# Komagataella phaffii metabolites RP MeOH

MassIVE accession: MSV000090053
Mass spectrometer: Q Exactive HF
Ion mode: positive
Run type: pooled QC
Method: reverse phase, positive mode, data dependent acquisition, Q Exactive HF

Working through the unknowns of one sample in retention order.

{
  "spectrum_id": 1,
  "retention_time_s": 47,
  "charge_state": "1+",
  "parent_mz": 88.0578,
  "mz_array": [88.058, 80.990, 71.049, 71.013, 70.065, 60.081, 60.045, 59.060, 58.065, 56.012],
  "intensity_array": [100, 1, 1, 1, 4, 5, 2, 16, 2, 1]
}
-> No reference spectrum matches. Formula: undetermined.

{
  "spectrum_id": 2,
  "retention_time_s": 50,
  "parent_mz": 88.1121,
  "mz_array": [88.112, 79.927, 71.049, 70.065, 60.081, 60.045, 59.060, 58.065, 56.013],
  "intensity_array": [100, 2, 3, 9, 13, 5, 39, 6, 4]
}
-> Ion C5H14N+, likely [M+H]+ of C5H13N; structure open.

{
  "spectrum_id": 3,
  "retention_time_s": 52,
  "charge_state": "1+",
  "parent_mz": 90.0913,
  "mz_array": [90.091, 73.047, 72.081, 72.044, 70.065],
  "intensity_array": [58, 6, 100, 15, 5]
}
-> Tentatively Dimethylethanolamine, CN(C)CCO or a related isomer (C4H11NO, [M+H]+). Class: Organonitrogen compounds.
Annotated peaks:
  72.081 C4H10N+
  90.091 C4H12NO+ (precursor)
Structure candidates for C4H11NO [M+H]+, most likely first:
  0.47 Dimethylethanolamine, CN(C)CCO
  0.53 something else

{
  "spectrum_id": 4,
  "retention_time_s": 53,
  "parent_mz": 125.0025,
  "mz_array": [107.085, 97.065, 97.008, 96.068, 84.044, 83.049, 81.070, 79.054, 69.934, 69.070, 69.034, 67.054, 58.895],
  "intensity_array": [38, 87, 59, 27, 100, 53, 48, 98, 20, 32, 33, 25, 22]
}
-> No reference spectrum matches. Formula: undetermined. Mass differences fit CO to 97.008.

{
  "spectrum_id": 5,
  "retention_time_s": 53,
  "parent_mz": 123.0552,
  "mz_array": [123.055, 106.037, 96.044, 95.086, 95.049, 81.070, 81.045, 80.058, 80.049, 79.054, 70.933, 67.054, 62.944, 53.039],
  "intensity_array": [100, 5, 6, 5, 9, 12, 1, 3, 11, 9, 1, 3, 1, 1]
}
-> Ion C6H7N2O+, likely [M+H]+ of C6H6N2O; structure open.

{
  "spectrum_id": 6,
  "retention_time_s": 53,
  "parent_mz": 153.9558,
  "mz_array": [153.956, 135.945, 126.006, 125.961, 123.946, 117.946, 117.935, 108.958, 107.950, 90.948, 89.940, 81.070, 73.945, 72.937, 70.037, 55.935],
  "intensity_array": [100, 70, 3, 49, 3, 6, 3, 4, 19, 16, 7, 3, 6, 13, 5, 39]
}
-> Reads as iron adduct ion (FeC2H5NO2Na+).

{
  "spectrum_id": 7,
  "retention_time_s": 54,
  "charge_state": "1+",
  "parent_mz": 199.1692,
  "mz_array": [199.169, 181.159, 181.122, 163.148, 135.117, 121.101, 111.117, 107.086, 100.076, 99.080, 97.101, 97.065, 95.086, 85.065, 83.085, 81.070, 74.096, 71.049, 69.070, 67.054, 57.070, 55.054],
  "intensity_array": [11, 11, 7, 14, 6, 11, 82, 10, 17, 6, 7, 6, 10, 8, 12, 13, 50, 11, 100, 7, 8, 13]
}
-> Ion C12H23O2+, likely [M+H]+ of C12H22O2; structure open.
Annotated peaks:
  55.054 C4H7+
  57.070 C4H9+
  67.054 C5H7+
  69.070 C5H9+
  71.049 C4H7O+
  81.070 C6H9+
  83.085 C6H11+
  85.065 C5H9O+
  95.086 C7H11+
  97.065 C6H9O+
  97.101 C7H13+
  99.080 C6H11O+
  107.086 C8H11+
  111.117 C8H15+
  121.101 C9H13+
  135.117 C10H15+
  163.148 C12H19+
  181.159 C12H21O+
  199.169 C12H23O2+ (precursor)

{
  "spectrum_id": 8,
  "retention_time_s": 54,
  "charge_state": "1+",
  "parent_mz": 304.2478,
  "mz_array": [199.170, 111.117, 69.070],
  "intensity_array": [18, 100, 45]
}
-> Likely 2,2,4-Trimethyl-1,3-pentadienol diisobutyrate, CC(C)C(=O)OCC(C)(C)C(OC(=O)C(C)C)C(C)C or a close isomer (C16H30O4, [M+NH4]+). Class: Carboxylic acids and derivatives.
Annotated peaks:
  69.070 C5H9+
  111.117 C8H15+
  199.170 C12H23O2+
Structure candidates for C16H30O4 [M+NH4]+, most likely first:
  0.45 2,2,4-Trimethyl-1,3-pentadienol diisobutyrate, CC(C)C(=O)OCC(C)(C)C(OC(=O)C(C)C)C(C)C
  0.55 something else

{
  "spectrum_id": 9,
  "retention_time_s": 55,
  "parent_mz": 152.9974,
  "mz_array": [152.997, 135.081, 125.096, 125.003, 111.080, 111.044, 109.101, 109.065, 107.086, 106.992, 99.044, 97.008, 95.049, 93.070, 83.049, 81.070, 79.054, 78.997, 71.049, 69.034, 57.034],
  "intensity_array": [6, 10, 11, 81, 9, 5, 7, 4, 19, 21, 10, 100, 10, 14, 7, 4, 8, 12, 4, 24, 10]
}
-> Reads as metal adduct ion.

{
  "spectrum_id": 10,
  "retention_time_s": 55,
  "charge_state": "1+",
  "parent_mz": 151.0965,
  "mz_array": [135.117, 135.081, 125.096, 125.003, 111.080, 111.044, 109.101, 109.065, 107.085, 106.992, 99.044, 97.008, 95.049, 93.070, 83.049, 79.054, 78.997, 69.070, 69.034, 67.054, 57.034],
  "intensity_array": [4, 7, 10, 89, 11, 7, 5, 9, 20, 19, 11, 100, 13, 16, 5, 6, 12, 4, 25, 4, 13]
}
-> Ion C6H15O4+, likely [M+H]+ of C6H14O4; structure open. Much of the strong signal is not assigned to this ion.

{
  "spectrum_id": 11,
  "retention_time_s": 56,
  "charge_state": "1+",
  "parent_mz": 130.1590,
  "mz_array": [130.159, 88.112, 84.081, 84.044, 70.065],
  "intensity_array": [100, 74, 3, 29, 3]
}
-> Best ion formula, uncertain: C8H20N+. This spectrum alone may not be enough to confirm it.
Annotated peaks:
  88.112 C5H14N+
  130.159 C8H20N+ (precursor)

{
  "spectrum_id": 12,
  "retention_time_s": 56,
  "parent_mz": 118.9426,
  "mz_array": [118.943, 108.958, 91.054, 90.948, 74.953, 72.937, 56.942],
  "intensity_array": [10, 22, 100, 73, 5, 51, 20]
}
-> Reads as iron adduct ion (FeCH3O3+).

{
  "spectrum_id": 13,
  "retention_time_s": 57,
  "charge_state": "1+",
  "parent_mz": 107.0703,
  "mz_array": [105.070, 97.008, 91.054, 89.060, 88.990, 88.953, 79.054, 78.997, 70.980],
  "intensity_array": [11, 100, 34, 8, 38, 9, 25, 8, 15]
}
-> Ion C4H11O3+, likely [M+H]+ of C4H10O3; structure open. Much of the strong signal is not assigned to this ion.

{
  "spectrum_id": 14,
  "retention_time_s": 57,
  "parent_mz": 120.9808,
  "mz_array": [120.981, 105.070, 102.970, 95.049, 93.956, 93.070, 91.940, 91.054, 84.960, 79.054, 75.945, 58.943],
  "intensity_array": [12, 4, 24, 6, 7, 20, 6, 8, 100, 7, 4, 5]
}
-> Reads as inorganic or metal-containing ion.

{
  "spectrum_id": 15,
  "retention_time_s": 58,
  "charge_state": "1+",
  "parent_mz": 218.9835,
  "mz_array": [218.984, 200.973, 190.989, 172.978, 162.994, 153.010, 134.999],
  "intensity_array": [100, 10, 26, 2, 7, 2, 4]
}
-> Best ion formula, uncertain: C7H4N2NaO3S+. This spectrum alone may not be enough to confirm it.
Annotated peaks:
  134.999 C4H4N2NaS+
  162.994 C5H4N2NaOS+
  190.989 C6H4N2NaO2S+
  218.984 C7H4N2NaO3S+ (precursor)

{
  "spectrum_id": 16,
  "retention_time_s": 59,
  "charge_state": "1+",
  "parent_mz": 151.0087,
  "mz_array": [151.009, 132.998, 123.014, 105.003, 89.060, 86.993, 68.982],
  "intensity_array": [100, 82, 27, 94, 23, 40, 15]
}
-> Reads as magnesium adduct ion (MgC3H6NO3Na+).

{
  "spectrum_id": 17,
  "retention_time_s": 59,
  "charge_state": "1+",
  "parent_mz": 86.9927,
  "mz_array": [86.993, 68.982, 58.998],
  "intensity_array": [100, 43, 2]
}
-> Reads as inorganic or metal-containing ion.

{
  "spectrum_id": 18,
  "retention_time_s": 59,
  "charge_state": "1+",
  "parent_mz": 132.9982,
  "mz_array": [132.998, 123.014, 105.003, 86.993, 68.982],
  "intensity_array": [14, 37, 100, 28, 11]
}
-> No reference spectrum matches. Formula: undetermined. Mass differences fit CO to 105.003, CH2O2 to 86.993, CH2O2 + H2O to 68.982.

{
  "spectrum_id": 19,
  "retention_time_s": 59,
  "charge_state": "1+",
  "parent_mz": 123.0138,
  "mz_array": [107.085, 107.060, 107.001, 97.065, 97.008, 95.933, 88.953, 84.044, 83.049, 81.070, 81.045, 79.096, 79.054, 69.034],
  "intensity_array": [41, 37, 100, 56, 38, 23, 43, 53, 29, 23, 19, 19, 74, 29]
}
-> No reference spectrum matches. Formula: undetermined.

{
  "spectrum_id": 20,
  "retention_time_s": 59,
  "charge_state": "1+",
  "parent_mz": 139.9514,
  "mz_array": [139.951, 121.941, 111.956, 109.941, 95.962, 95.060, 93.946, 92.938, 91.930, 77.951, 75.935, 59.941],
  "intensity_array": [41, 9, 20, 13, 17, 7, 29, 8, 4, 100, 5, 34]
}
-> Reads as inorganic or metal-containing ion.

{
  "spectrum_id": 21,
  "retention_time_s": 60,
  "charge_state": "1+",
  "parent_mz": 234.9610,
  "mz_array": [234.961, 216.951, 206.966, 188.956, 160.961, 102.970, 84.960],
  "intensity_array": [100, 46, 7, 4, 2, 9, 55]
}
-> Reads as inorganic or metal-containing ion.

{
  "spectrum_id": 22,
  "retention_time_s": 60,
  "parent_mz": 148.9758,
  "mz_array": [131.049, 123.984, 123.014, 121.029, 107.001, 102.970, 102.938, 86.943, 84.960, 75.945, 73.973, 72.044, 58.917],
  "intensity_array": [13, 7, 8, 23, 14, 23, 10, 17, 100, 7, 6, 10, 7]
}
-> Reads as calcium adduct ion (CaC2H5O5+).
